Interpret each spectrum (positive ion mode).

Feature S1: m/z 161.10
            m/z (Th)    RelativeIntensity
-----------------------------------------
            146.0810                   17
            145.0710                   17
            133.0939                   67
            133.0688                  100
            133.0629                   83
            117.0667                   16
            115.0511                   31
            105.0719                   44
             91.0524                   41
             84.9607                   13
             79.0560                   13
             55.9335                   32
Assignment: Likely inorganic or metal-containing ion. This scan alone may not settle the call. Estimated probability 0.78. tR 732 s.

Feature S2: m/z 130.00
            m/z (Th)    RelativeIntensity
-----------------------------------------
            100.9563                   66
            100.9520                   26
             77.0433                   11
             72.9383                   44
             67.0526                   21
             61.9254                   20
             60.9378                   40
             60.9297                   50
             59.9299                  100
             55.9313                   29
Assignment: Likely inorganic or metal-containing ion. This scan alone may not settle the call. Estimated probability 0.78. tR 732 s.

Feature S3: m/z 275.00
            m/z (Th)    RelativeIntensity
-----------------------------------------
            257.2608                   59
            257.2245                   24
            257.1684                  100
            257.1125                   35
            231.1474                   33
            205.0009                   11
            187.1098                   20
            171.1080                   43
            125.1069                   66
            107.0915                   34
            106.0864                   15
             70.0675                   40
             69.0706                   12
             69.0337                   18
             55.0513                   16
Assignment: Low-mass fragments fit 69.0337 C4H5O+. tR 733 s.

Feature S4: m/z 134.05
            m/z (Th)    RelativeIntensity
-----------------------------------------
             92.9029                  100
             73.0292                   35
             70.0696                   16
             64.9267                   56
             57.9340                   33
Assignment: Likely inorganic or metal-containing ion. This scan alone may not settle the call. Estimated probability 0.78. tR 731 s.

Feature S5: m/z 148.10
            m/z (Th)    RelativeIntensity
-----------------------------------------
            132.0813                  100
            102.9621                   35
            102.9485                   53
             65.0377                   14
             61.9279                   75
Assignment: Likely inorganic or metal-containing ion. This scan alone may not settle the call. Estimated probability 0.78. tR 731 s.

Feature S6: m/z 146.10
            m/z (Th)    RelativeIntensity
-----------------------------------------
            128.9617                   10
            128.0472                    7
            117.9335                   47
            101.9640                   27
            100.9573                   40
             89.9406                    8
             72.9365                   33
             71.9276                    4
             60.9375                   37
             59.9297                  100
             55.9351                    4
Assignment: Likely inorganic or metal-containing ion. Estimated probability 0.80. tR 731 s.

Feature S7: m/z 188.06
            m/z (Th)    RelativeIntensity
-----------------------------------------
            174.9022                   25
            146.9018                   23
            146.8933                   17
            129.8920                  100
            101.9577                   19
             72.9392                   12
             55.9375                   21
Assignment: Likely inorganic or metal-containing ion. Estimated probability 0.80. tR 728 s.

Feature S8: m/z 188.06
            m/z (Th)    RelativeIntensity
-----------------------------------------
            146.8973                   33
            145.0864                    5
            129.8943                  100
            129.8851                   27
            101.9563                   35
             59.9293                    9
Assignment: Likely inorganic or metal-containing ion. Estimated probability 0.80. tR 733 s.

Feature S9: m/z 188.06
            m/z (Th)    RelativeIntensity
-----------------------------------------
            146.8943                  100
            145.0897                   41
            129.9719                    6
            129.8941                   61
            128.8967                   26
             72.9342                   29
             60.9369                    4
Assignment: Likely inorganic or metal-containing ion. Estimated probability 0.80. tR 731 s.

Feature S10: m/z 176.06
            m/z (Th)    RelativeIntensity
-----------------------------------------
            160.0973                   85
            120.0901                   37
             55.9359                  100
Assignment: Likely inorganic or metal-containing ion. This scan alone may not settle the call. Estimated probability 0.78. tR 728 s.

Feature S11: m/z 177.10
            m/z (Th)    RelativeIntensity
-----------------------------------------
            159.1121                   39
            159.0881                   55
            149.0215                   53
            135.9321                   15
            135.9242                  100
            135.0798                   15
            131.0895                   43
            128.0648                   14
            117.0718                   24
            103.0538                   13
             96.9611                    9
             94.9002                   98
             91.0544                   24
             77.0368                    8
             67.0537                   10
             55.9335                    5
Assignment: Likely inorganic or metal-containing ion. This scan alone may not settle the call. Estimated probability 0.78. tR 732 s.

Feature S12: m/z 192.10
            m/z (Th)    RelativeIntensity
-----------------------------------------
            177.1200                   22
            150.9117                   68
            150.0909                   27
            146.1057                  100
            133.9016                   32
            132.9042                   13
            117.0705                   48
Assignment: Likely inorganic or metal-containing ion. This scan alone may not settle the call. Estimated probability 0.78. tR 729 s.

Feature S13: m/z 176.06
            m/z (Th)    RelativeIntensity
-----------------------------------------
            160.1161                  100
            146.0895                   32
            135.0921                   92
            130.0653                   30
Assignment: Likely inorganic or metal-containing ion. This scan alone may not settle the call. Estimated probability 0.78. tR 731 s.

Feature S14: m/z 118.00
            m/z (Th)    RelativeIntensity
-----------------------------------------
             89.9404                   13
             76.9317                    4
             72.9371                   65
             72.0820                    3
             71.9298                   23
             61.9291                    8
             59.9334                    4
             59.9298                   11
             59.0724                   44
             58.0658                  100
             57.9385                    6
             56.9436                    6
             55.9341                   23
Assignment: Likely inorganic or metal-containing ion. Estimated probability 0.80. tR 729 s.

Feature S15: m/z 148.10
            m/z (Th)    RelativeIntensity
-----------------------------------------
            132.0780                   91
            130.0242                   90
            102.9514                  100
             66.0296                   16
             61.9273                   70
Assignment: Likely inorganic or metal-containing ion. This scan alone may not settle the call. Estimated probability 0.78. tR 729 s.

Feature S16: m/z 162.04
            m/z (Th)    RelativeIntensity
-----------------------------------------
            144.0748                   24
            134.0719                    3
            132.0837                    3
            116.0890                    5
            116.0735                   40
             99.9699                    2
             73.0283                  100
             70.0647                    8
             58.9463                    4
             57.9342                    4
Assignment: Low-mass fragments fit 73.0283 C3H5O2+. tR 731 s.

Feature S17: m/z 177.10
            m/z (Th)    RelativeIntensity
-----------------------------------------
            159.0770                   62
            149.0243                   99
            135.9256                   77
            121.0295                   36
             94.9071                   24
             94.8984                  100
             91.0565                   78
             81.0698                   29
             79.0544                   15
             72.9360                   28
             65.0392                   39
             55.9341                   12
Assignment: Likely inorganic or metal-containing ion. This scan alone may not settle the call. Estimated probability 0.78. tR 729 s.

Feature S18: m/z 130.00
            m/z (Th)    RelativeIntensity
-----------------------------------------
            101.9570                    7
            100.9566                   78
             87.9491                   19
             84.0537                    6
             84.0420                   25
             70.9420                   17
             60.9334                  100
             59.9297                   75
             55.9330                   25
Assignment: Likely inorganic or metal-containing ion. Estimated probability 0.80. tR 730 s.

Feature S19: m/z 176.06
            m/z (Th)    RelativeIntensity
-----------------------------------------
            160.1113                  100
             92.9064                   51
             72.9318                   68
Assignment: Likely inorganic or metal-containing ion. This scan alone may not settle the call. Estimated probability 0.78. tR 733 s.

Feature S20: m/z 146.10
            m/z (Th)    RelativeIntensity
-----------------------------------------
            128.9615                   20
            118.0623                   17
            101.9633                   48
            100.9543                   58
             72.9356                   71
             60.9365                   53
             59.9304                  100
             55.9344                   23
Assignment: Likely inorganic or metal-containing ion. Estimated probability 0.80. tR 729 s.

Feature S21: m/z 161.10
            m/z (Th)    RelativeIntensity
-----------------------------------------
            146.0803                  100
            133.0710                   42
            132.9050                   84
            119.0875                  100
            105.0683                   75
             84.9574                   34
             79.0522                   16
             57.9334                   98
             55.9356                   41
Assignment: Likely inorganic or metal-containing ion. This scan alone may not settle the call. Estimated probability 0.78. tR 729 s.

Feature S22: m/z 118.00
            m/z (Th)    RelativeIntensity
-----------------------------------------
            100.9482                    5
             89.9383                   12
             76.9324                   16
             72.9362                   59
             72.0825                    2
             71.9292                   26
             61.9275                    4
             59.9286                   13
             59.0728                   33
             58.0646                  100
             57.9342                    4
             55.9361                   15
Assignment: Likely inorganic or metal-containing ion. Estimated probability 0.80. tR 732 s.

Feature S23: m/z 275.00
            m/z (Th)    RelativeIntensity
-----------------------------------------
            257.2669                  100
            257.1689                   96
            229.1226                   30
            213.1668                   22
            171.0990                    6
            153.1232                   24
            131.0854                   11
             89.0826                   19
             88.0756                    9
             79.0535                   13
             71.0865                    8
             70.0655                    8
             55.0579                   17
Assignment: Low-mass fragments fit 70.0655 C4H8N+. tR 730 s.

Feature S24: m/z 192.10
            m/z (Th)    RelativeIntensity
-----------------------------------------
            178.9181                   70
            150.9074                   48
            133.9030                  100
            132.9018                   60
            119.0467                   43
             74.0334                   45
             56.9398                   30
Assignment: Likely inorganic or metal-containing ion. This scan alone may not settle the call. Estimated probability 0.78. tR 731 s.

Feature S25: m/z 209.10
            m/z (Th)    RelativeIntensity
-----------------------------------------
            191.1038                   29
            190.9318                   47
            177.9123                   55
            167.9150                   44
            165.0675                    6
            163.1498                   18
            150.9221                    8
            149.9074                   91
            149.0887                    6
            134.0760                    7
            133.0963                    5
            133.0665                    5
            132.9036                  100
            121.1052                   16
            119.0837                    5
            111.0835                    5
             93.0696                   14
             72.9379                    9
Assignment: Likely inorganic or metal-containing ion. Estimated probability 0.80. tR 730 s.

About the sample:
Sample origin: Mus musculus
Acquired on: ABI Sciex 5600 TripleTOF
Preparation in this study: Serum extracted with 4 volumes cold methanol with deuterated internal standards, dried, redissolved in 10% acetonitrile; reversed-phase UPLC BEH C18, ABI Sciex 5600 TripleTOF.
Run details: treatment: none (chow diet); genotype: Ahr heterozygous (Ahr+/-); material: serum; chromatography: Reversed phase; ACQUITY UPLC BEH C18 (100 x 2.1mm,1.7um)
Study: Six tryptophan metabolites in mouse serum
